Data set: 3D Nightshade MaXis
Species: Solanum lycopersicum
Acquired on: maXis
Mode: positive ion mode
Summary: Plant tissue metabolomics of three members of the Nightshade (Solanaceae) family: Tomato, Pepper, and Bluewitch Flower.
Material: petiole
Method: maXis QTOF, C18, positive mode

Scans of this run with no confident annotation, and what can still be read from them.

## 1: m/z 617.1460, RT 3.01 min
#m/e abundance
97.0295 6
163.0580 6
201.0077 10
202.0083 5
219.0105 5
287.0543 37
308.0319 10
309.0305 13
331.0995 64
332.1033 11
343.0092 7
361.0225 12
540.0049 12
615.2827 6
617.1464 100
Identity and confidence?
[M+Na]+ of C27H30O15; probably kaempferol-3-O-rutinoside, CC1OC(OCC2OC(Oc3c(-c4ccc(O)cc4)oc4cc(O)cc(O)c4c3=O)C(O)C(O)C2O)C(O)C(O)C1O or a near isomer. Likely class: Flavonoids.
Candidates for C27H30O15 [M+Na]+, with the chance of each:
0.83 kaempferol-3-O-rutinoside, CC1OC(OCC2OC(Oc3c(-c4ccc(O)cc4)oc4cc(O)cc(O)c4c3=O)C(O)C(O)C2O)C(O)C(O)C1O
0.03 Kaempferol-7-O-neohesperidoside, CC1OC(OC2C(Oc3c(-c4ccc(O)cc4)oc4cc(O)cc(O)c4c3=O)OC(CO)C(O)C2O)C(O)C(O)C1O
0.14 none of these
Assigned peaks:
97.0295 = C5H5O2+
219.0105 = C5H8NaO8+
617.1464 = precursor

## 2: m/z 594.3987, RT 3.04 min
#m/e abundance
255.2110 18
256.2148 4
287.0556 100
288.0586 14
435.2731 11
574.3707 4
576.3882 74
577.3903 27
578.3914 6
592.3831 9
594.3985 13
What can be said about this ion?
Best ion formula, uncertain: C33H56NO8+. Likely class: Steroids and steroid derivatives.
Assigned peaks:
255.2110 = C19H27+
287.0556 = C15H11O6+
435.2731 = C25H39O6+
576.3882 = C33H54NO7+ (loss of H2O)
594.3985 = precursor

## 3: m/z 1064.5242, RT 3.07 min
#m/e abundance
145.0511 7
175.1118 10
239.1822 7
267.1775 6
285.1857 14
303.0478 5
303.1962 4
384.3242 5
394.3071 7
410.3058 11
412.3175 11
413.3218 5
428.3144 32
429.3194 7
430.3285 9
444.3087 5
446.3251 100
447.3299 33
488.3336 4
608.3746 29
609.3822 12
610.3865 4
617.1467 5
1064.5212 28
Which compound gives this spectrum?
Likely formula C50H81NO23 ([M+H]+, ion C50H82NO23+). Likely class: Steroids and steroid derivatives. This scan alone may not settle the call.
Assigned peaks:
145.0511 = C6H9O4+
175.1118 = C12H15O+
239.1822 = C18H23+
267.1775 = C19H23O+
285.1857 = C19H25O2+
303.1962 = C19H27O3+
410.3058 = C27H40NO2+
488.3336 = C36H42N+
617.1467 = C18H33O23+
1064.5212 = precursor

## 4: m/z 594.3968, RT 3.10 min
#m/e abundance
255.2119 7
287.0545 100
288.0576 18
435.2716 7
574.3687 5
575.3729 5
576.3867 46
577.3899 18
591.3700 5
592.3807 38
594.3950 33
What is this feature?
Best ion formula, uncertain: C33H56NO8+.
Assigned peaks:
255.2119 = C19H27+
287.0545 = C15H11O6+
576.3867 = C33H54NO7+ (loss of H2O)

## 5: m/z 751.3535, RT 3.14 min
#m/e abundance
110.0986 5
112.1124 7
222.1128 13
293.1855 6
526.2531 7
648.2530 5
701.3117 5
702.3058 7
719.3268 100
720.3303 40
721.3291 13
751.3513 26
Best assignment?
Neutral losses: CH4O to 719.3268. Low-mass fragments fit 112.1124 C7H14N+. Formula candidates: C39H51N4O11+ 0.10.

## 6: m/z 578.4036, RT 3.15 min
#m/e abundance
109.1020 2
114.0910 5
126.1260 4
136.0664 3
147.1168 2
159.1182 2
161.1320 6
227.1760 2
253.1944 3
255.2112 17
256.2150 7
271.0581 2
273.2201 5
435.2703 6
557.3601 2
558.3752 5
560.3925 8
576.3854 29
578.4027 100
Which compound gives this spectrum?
Composition C33H56NO7+; not identified further. This scan alone may not settle the call.

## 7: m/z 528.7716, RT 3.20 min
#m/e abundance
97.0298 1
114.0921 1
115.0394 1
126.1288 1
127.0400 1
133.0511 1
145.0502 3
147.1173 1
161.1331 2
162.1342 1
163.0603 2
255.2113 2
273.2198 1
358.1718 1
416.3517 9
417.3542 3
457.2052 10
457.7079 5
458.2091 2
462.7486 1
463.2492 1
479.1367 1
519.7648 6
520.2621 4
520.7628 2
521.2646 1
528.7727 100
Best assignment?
Low-mass fragments fit 161.1331 C12H17+, 147.1173 C11H15+, 126.1288 C8H16N+, 115.0394 C5H7O3+, 97.0298 C5H5O2+.

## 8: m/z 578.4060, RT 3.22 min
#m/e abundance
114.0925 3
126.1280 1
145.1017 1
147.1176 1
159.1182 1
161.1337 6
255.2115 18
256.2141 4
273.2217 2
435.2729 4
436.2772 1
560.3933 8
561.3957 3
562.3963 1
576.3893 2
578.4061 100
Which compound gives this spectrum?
[M+H]+ of C33H55NO7; probably CC1CCC2(NC1)OC1CC3C4CCC5CC(OC6OC(CO)C(O)C(O)C6O)CCC5(C)C4CCC3(C)C1C2C or a near isomer. Likely class: Steroids and steroid derivatives.
Candidates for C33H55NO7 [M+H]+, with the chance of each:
0.71 CC1CCC2(NC1)OC1CC3C4CCC5CC(OC6OC(CO)C(O)C(O)C6O)CCC5(C)C4CCC3(C)C1C2C
0.29 none of these
Assigned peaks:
114.0925 = C6H12NO+
126.1280 = C8H16N+
145.1017 = C11H13+
147.1176 = C11H15+
159.1182 = C12H15+
161.1337 = C12H17+
255.2115 = C19H27+
273.2217 = C19H29O+
435.2729 = C25H39O6+
560.3933 = C33H54NO6+ (loss of H2O)
578.4061 = precursor

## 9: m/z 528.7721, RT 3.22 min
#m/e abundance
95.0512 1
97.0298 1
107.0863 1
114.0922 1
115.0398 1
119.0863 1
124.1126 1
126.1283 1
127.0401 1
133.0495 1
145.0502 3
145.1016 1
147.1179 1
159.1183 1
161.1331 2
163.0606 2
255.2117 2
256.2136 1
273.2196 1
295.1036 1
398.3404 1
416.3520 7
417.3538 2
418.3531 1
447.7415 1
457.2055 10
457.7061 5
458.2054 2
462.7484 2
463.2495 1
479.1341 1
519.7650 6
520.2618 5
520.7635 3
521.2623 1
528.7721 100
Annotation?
Low-mass fragments fit 161.1331 C12H17+, 159.1183 C12H15+, 147.1179 C11H15+, 145.1016 C11H13+, 126.1283 C8H16N+, 124.1126 C8H14N+, 119.0863 C9H11+, 115.0398 C5H7O3+, 107.0863 C8H11+, 97.0298 C5H5O2+.

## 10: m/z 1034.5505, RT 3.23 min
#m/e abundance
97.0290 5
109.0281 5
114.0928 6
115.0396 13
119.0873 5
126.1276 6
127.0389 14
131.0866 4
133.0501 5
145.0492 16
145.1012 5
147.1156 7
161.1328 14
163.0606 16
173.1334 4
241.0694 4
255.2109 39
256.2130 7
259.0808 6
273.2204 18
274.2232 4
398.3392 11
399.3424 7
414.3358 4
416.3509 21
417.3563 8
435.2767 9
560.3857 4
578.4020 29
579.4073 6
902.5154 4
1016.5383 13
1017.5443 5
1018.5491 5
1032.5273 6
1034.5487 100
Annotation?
[M+H]+ of C50H83NO21; probably Tomatine, CC1CCC2(NC1)OC1CC3C4CCC5CC(OC6OC(CO)C(OC7OC(CO)C(O)C(OC8OCC(O)C(O)C8O)C7OC7OC(CO)C(O)C(O)C7O)C(O)C6O)CCC5(C)C4CCC3(C)C1C2C or a near isomer.
Candidates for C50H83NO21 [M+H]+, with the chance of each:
0.83 Tomatine, CC1CCC2(NC1)OC1CC3C4CCC5CC(OC6OC(CO)C(OC7OC(CO)C(O)C(OC8OCC(O)C(O)C8O)C7OC7OC(CO)C(O)C(O)C7O)C(O)C6O)CCC5(C)C4CCC3(C)C1C2C
0.06 CC1CCC2(NC1)OC1CC3C4CCC5CC(OC6OC(CO)C(OC7OC(CO)C(OC8OCC(O)C(O)C8O)C(O)C7OC7OC(CO)C(O)C(O)C7O)C(O)C6O)CCC5(C)C4CCC3(C)C1C2C
0.11 none of these
Assigned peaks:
97.0290 = C5H5O2+
109.0281 = C6H5O2+
114.0928 = C6H12NO+
115.0396 = C5H7O3+
119.0873 = C9H11+
126.1276 = C8H16N+
127.0389 = C6H7O3+
131.0866 = C10H11+
133.0501 = C5H9O4+
145.0492 = C6H9O4+
145.1012 = C11H13+
161.1328 = C12H17+
163.0606 = C6H11O5+
173.1334 = C13H17+
241.0694 = C11H13O6+
255.2109 = C19H27+
259.0808 = C11H15O7+
273.2204 = C19H29O+
435.2767 = C25H39O6+
902.5154 = C45H76NO17+
1016.5383 = C50H82NO20+ (loss of H2O)
1034.5487 = precursor

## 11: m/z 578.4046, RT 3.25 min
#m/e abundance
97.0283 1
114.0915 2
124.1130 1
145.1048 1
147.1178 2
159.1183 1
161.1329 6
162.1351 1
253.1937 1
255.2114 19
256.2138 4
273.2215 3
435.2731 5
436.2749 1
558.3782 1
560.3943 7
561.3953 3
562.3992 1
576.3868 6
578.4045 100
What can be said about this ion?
Tentatively CC1CCC2(NC1)OC1CC3C4CCC5CC(OC6OC(CO)C(O)C(O)C6O)CCC5(C)C4CCC3(C)C1C2C or a related isomer (C33H55NO7, [M+H]+). Likely class: Steroids and steroid derivatives.
Candidates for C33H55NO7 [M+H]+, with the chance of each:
0.70 CC1CCC2(NC1)OC1CC3C4CCC5CC(OC6OC(CO)C(O)C(O)C6O)CCC5(C)C4CCC3(C)C1C2C
0.30 none of these
Assigned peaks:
97.0283 = C5H5O2+
114.0915 = C6H12NO+
124.1130 = C8H14N+
147.1178 = C11H15+
159.1183 = C12H15+
161.1329 = C12H17+
255.2114 = C19H27+
273.2215 = C19H29O+
435.2731 = C25H39O6+
560.3943 = C33H54NO6+ (loss of H2O)
578.4045 = precursor

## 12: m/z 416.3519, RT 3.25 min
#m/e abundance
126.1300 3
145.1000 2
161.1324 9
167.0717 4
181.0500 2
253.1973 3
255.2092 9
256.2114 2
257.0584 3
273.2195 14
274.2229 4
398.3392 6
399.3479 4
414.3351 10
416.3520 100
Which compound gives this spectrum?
Composition C27H46NO2+; not identified further. This scan alone may not settle the call.

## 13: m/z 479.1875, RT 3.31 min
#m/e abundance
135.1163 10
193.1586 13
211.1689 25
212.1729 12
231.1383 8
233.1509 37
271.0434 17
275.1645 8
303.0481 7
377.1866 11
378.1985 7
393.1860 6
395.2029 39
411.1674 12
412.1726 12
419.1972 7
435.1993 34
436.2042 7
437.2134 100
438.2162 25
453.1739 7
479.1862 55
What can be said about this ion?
Likely formula C22H32O10 ([M+Na]+, ion C22H32NaO10+). This scan alone may not settle the call.
Candidates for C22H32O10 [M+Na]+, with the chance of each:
0.15 CC1=CC(=O)CC(C)(C)C1C=CC(C)OC1OC(COC(=O)CC(=O)O)C(O)C(O)C1O (in silico)
0.85 none of these
Assigned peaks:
233.1509 = C13H22NaO2+
303.0481 = C13H12NaO7+
395.2029 = C19H32NaO7+ (loss of C3O3)
435.1993 = C21H32NaO8+ (loss of CO2)
479.1862 = precursor

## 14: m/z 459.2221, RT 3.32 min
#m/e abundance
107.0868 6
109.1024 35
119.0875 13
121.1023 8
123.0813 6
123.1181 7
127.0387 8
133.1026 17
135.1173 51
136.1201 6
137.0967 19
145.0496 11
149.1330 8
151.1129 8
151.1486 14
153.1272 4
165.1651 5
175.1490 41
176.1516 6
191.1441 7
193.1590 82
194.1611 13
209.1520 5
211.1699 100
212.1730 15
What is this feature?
Tentatively CC1=CC(=O)CC(C)(C)C1CCC(C)OC1OC(COC(=O)CC(=O)O)C(O)C(O)C1O or a related isomer (C22H34O10, [M+H]+). Likely class: Fatty Acyls.
Candidates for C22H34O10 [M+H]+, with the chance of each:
0.68 CC1=CC(=O)CC(C)(C)C1CCC(C)OC1OC(COC(=O)CC(=O)O)C(O)C(O)C1O
0.32 none of these
Assigned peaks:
107.0868 = C8H11+
109.1024 = C8H13+
121.1023 = C9H13+
123.0813 = C8H11O+
123.1181 = C9H15+
127.0387 = C6H7O3+
133.1026 = C10H13+
135.1173 = C10H15+
137.0967 = C9H13O+
145.0496 = C6H9O4+
149.1330 = C11H17+
151.1129 = C10H15O+
151.1486 = C11H19+
153.1272 = C10H17O+
165.1651 = C12H21+
175.1490 = C13H19+
191.1441 = C13H19O+
193.1590 = C13H21O+
211.1699 = C13H23O2+

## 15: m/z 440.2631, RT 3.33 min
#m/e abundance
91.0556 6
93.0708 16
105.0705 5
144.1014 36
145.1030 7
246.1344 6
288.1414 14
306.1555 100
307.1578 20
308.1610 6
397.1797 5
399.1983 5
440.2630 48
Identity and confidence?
Low-mass fragments fit 105.0705 C8H9+, 93.0708 C7H9+, 91.0556 C7H7+. Formula candidates: C23H38NO7+ 0.41.

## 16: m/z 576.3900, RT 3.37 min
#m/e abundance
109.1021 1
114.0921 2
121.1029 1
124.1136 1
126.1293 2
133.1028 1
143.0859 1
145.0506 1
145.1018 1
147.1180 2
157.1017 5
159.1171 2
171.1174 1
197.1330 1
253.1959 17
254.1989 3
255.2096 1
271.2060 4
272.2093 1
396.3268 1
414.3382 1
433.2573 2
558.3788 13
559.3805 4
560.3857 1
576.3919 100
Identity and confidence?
Tentatively 3beta-{O-glucopyranosyloxy}-22alphaN-spirosol-5-ene, CC1CCC2(NC1)OC1CC3C4CC=C5CC(OC6OC(CO)C(O)C(O)C6O)CCC5(C)C4CCC3(C)C1C2C or a related isomer (C33H53NO7, [M+H]+).
Candidates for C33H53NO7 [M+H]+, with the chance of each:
0.51 3beta-{O-glucopyranosyloxy}-22alphaN-spirosol-5-ene, CC1CCC2(NC1)OC1CC3C4CC=C5CC(OC6OC(CO)C(O)C(O)C6O)CCC5(C)C4CCC3(C)C1C2C
0.49 none of these
Assigned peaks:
109.1021 = C8H13+
114.0921 = C6H12NO+
121.1029 = C9H13+
124.1136 = C8H14N+
126.1293 = C8H16N+
133.1028 = C10H13+
143.0859 = C11H11+
145.0506 = C6H9O4+
145.1018 = C11H13+
147.1180 = C11H15+
157.1017 = C12H13+
159.1171 = C12H15+
171.1174 = C13H15+
197.1330 = C15H17+
253.1959 = C19H25+
255.2096 = C19H27+
271.2060 = C19H27O+
396.3268 = C27H42NO+
414.3382 = C27H44NO2+
433.2573 = C25H37O6+
558.3788 = C33H52NO6+ (loss of H2O)
576.3919 = precursor
